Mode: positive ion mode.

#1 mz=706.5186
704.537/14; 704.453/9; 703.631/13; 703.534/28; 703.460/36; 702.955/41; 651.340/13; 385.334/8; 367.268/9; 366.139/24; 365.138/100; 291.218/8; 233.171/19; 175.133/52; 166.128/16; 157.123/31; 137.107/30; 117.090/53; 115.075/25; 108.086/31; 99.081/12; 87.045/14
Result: Best ion formula, uncertain: C41H73NO6P+. This ion alone may not settle the call. Observed at 9.2 min.

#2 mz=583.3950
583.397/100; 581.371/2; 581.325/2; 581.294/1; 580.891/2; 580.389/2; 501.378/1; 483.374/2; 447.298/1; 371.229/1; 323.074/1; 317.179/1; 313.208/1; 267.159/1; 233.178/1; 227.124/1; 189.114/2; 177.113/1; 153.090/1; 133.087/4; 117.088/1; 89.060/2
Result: Low-mass fragments fit 89.060 C4H9O2+. Observed at 8.1 min.

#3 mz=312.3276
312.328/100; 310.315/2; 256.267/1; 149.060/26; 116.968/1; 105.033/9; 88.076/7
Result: Ion formula C20H42NO+; adduct and structure open. A better scan would help confirm this. Observed at 8.8 min.

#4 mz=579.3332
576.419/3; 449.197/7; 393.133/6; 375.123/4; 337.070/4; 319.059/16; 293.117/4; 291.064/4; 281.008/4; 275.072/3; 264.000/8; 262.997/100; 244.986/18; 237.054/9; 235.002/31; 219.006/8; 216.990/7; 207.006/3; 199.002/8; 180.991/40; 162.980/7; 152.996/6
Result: Best ion formula, uncertain: C28H52O10P+. A better scan would help confirm this. Observed at 8.2 min.

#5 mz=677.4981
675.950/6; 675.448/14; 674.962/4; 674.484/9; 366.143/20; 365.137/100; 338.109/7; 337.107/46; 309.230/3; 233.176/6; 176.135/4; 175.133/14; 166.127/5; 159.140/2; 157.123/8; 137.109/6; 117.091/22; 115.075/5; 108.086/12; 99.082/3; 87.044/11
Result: Low-mass fragments fit 137.109 C8H13N2+, 87.044 C4H7O2+. Observed at 9.0 min.

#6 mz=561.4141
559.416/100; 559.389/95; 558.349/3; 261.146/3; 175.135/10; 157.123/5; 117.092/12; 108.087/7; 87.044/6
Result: Low-mass fragments fit 117.092 C6H13O2+, 87.044 C4H7O2+. Observed at 8.1 min.

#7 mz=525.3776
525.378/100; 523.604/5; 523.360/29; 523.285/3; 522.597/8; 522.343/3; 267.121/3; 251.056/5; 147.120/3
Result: Ion C28H54NaO7+, likely [M+Na]+ of C28H54O7; structure open. Observed at 8.6 min.

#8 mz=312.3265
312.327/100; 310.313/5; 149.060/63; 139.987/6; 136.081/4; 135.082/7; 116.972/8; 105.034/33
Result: Ion formula C20H42NO+; adduct and structure open. A better scan would help confirm this. Observed at 9.1 min.

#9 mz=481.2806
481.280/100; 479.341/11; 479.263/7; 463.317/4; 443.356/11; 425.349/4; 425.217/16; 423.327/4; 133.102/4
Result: Best ion formula, uncertain: C32H37N2O2+. A better scan would help confirm this. Observed at 8.2 min.

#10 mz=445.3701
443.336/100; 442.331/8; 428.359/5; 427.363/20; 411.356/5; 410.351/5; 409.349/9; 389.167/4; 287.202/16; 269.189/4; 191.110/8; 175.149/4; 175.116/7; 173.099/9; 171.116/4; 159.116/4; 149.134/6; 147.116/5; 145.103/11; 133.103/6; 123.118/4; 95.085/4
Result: Ion formula C29H49O3+; adduct and structure open. A better scan would help confirm this. Much of the strong signal is not assigned to this ion. Observed at 8.3 min.

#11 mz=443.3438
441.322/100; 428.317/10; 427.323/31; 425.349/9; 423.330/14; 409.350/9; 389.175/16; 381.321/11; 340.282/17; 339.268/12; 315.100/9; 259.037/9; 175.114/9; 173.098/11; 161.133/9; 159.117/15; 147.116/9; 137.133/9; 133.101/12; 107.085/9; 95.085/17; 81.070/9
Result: Low-mass fragments fit 137.133 C10H17+, 133.101 C10H13+, 81.070 C6H9+. Observed at 8.1 min.

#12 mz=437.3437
437.344/100 [C30H45O2+ precursor]; 420.338/1; 419.334/2 [C30H43O+ (H2O lost)]; 401.320/1 [C30H41+ (2 H2O lost)]; 213.128/1 [C15H17O+]; 191.179/1 [C14H23+]; 189.168/1; 187.147/1 [C14H19+]; 173.132/1 [C13H17+]; 147.118/1 [C11H15+]; 135.113/1; 133.100/1 [C10H13+]
Result: Best ion formula, uncertain: C30H45O2+. Observed at 8.9 min.

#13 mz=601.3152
601.315/100 [C28H51NaO10P+ precursor]; 546.255/4; 545.251/17 [C24H43NaO10P+ (C4H8 lost)]; 528.243/4; 527.241/16 [C24H41NaO9P+ (C4H10O lost)]; 502.263/1; 501.262/4; 500.250/3; 499.247/11; 472.183/2; 471.178/8 [C20H33NaO9P+]; 445.200/2; 443.185/4; 427.186/2 [C19H33NaO7P+]; 371.124/1; 369.111/1; 316.102/5; 315.099/37; 259.036/14; 179.070/12 [C10H11O3+]; 177.030/3; 159.019/1
Result: Ion C28H51NaO10P+, likely [M+Na]+ of C28H51O10P; structure open. A better scan would help confirm this. Observed at 8.2 min.

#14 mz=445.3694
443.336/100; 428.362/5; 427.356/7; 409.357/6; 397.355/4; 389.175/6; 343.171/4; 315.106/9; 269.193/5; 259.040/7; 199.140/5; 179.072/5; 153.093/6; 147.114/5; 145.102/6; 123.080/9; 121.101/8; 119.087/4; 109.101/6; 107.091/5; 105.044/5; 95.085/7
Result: Best ion formula, uncertain: C29H49O3+. A better scan would help confirm this. Much of the strong signal is not assigned to this ion. Observed at 8.6 min.

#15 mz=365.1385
365.139/100 [C20H22NaO5+ precursor]; 243.103/9 [C15H15O3+]; 159.119/14; 149.026/6; 147.120/4; 145.102/13 [C11H13+]; 135.115/4; 133.101/6 [C10H13+]; 131.086/6 [C10H11+]
Result: Best ion formula, uncertain: C20H22NaO5+. A better scan would help confirm this. Observed at 8.8 min.

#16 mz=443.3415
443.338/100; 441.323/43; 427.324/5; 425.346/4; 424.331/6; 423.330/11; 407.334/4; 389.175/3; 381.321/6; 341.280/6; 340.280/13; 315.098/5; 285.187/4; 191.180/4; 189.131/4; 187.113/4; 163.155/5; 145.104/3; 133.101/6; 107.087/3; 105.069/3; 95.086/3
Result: Best ion formula, uncertain: C29H45O3+. What was isolated is the M+2 isotope of that ion. Observed at 8.2 min.

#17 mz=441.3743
439.507/25; 439.321/100; 438.508/35; 423.333/31; 406.359/25; 405.353/54 [C30H45+ (2 H2O lost)]; 235.170/21 [C15H23O2+]; 217.162/23; 205.194/20 [C15H25+]; 201.166/29; 175.150/38; 173.133/26 [C13H17+]; 159.116/28 [C12H15+]; 149.134/23; 147.117/21 [C11H15+]; 135.117/29 [C10H15+]; 133.102/28 [C10H13+]; 123.117/31 [C9H15+]; 121.101/39 [C9H13+]; 119.087/18 [C9H11+]; 109.101/47 [C8H13+]; 95.085/20 [C7H11+]
Result: Ion C30H49O2+, likely [M+H]+ of C30H48O2; structure open. A better scan would help confirm this. Observed at 8.3 min.

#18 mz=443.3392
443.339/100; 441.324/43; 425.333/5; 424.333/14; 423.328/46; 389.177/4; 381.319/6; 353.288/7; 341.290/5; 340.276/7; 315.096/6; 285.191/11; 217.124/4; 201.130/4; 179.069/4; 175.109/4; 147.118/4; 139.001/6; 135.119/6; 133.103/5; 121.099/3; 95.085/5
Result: Best ion formula, uncertain: C29H45O3+. What was isolated is the M+2 isotope of that ion. Observed at 8.2 min.

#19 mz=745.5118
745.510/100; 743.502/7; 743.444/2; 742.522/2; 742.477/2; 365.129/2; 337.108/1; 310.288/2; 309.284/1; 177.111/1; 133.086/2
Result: Best ion formula, uncertain: C38H74NaO12+. This ion alone may not settle the call. Observed at 8.4 min.

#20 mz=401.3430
401.342/70 [C27H45O2+ precursor]; 399.311/100; 384.343/8; 383.332/22 [C27H43O+ (H2O lost)]; 381.351/8; 366.322/7; 365.323/19 [C27H41+ (2 H2O lost)]; 291.269/16 [C20H35O+]; 201.166/9; 197.133/7 [C15H17+]; 176.114/6; 175.110/7 [C12H15O+]; 173.096/7 [C12H13O+]; 163.111/6 [C11H15O+]; 163.076/6 [C10H11O2+]; 159.115/18 [C12H15+]; 149.134/7 [C11H17+]; 147.117/9 [C11H15+]; 135.118/12 [C10H15+]; 109.100/10 [C8H13+]; 95.087/9 [C7H11+]; 81.071/10 [C6H9+]
Result: Ion formula C27H45O2+; adduct and structure open. Likely class: Steroids and steroid derivatives. A better scan would help confirm this. Observed at 8.9 min.
Chance of each structure for C27H44O2 [M+H]+: 7-Oxocholesterol, CC(C)CCCC(C)C1CCC2C3C(=O)C=C4CC(O)CCC4(C)C3CCC12C: 23%; alfacalcidol, C=C1C(=CC=C2CCCC3(C)C2CCC3C(C)CCCC(C)C)CC(O)CC1O: 11%; CC(C)CCCC(C)C1CCC2C3CC=C4CC(O)CC(=O)C4(C)C3CCC12C: 5%; none of these: 61%

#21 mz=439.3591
439.359/100 [C30H47O2+ precursor]; 437.343/8; 421.349/3 [C30H45O+ (H2O lost)]; 301.219/4; 287.239/5 [C20H31O+]; 233.192/4; 233.155/3 [C15H21O2+]; 219.141/2; 189.166/3; 175.147/3 [C13H19+]; 173.132/2 [C13H17+]; 163.148/3 [C12H19+]; 163.113/3; 149.133/3 [C11H17+]; 149.097/6 [C10H13O+]; 137.132/3 [C10H17+]; 135.119/4; 133.101/4 [C10H13+]; 123.116/3 [C9H15+]; 121.101/3 [C9H13+]; 109.101/4 [C8H13+]; 107.084/3 [C8H11+]
Result: Ion C30H47O2+, likely [M+H]+ of C30H46O2; structure open. Likely class: Prenol lipids. Observed at 9.1 min.
Chance of each structure for C30H46O2 [M+H]+: CC1(C)C=C2C3CC(=O)C4C5(C)CCC(=O)C(C)(C)C5CCC4(C)C3(C)CCC2(C)CC1: 5%; CC1CCC2(C)CCC3(C)C(=CC(=O)C4C5(C)CCC(=O)C(C)(C)C5CCC43C)C2C1C: 5%; none of these: 90%

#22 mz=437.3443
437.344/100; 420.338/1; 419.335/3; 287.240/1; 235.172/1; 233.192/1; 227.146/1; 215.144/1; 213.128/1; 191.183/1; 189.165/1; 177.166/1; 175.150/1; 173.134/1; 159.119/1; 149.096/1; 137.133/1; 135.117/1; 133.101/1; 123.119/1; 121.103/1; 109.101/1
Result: Ion formula C30H45O2+; adduct and structure open. A better scan would help confirm this. Observed at 8.9 min.

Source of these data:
Species: Homo sapiens
MS platform: maXis
Preparation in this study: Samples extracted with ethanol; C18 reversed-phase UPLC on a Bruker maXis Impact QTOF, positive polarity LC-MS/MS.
Material: skin swab
Method: C18 RP-UPLC maXis Impact positive mode
Clinical group: healthy late preterm infant
